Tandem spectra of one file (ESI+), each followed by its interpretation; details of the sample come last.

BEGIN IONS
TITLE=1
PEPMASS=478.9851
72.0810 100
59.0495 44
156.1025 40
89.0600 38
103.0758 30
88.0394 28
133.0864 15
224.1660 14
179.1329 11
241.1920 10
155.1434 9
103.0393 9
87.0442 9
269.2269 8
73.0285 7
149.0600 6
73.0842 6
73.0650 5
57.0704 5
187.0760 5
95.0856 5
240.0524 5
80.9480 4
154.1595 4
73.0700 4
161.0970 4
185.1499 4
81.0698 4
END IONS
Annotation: By mass alone: 156.1025 C8H14NO2+, 155.1434 C10H19O+, 133.0864 C6H13O3+, 103.0758 C5H11O2+, 103.0393 C4H7O3+, 89.0600 C4H9O2+, 88.0394 C3H6NO2+, 87.0442 C4H7O2+, 73.0650 C4H9O+, 73.0285 C3H5O2+, 72.0810 C4H10N+, 59.0495 C3H7O+. RT 872 s.

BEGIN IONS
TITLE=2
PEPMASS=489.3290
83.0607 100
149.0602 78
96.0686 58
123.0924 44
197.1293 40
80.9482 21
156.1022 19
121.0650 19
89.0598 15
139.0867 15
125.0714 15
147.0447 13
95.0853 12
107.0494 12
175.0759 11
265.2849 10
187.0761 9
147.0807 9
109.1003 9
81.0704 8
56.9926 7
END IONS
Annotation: By mass alone: 156.1022 C8H14NO2+, 139.0867 C7H11N2O+, 125.0714 C6H9N2O+, 123.0924 C7H11N2+, 121.0650 C8H9O+, 107.0494 C7H7O+, 89.0598 C4H9O2+, 83.0607 C4H7N2+, 81.0704 C6H9+. RT 896 s.

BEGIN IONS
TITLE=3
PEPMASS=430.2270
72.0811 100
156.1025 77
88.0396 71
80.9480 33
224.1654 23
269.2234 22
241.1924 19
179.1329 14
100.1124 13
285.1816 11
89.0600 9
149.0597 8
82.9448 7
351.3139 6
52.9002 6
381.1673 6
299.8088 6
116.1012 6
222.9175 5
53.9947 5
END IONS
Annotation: By mass alone: 156.1025 C8H14NO2+, 100.1124 C6H14N+, 89.0600 C4H9O2+, 88.0396 C3H6NO2+, 72.0811 C4H10N+. RT 899 s.

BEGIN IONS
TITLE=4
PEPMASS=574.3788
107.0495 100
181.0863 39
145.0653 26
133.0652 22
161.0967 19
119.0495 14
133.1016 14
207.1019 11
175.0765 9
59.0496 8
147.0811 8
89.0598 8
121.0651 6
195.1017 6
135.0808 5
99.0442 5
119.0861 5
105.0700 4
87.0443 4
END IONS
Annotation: By mass alone: 135.0808 C9H11O+, 133.1016 C10H13+, 121.0651 C8H9O+, 107.0495 C7H7O+, 89.0598 C4H9O2+, 59.0496 C3H7O+. Tentative formulas, best first: C30H56NO7S+, score 0.14. RT 902 s.

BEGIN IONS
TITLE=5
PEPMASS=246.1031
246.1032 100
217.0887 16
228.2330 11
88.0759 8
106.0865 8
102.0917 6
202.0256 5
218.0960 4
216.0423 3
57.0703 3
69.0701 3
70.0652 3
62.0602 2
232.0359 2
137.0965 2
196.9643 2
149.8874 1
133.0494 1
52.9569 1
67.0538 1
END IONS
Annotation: Ion C16H12N3+, likely [M+H]+ of C16H11N3; structure open. RT 939 s.

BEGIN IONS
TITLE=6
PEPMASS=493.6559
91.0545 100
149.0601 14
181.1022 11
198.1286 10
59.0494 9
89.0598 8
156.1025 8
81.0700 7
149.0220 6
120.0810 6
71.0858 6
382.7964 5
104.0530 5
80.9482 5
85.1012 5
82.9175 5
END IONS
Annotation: By mass alone: 156.1025 C8H14NO2+, 120.0810 C8H10N+, 91.0545 C7H7+, 89.0598 C4H9O2+, 85.1012 C6H13+, 81.0700 C6H9+, 71.0858 C5H11+, 59.0494 C3H7O+. RT 949 s.

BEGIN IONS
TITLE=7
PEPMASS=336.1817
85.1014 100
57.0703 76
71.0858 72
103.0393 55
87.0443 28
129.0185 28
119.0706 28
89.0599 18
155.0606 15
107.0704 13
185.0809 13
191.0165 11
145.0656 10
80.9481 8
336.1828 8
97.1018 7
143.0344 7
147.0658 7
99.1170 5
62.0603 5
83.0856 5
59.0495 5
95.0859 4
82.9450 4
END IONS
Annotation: Tentative composition C18H26NO5+. (p = 0.72). RT 991 s.
Peak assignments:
- 57.0703: C4H9+
- 59.0495: C3H7O+
- 71.0858: C5H11+
- 83.0856: C6H11+
- 85.1014: C6H13+
- 87.0443: C4H7O2+
- 95.0859: C7H11+
- 97.1018: C7H13+
- 99.1170: C7H15+
- 103.0393: C4H7O3+
- 107.0704: C4H11O3+
- 119.0706: C5H11O3+
- 129.0185: C5H5O4+
- 143.0344: C6H7O4+
- 145.0656: C10H9O+
- 147.0658: C6H11O4+
- 185.0809: C9H13O4+
- 336.1828: C18H26NO5+ (precursor)

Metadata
Instrument: Q Exactive
Study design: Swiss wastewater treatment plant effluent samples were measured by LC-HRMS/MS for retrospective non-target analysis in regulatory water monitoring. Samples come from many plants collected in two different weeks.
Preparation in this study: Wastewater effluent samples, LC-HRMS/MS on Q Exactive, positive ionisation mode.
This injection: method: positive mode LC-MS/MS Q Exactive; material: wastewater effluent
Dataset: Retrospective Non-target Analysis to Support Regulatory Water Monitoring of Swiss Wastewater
Keywords: wastewater, wastewater effluent
Accession: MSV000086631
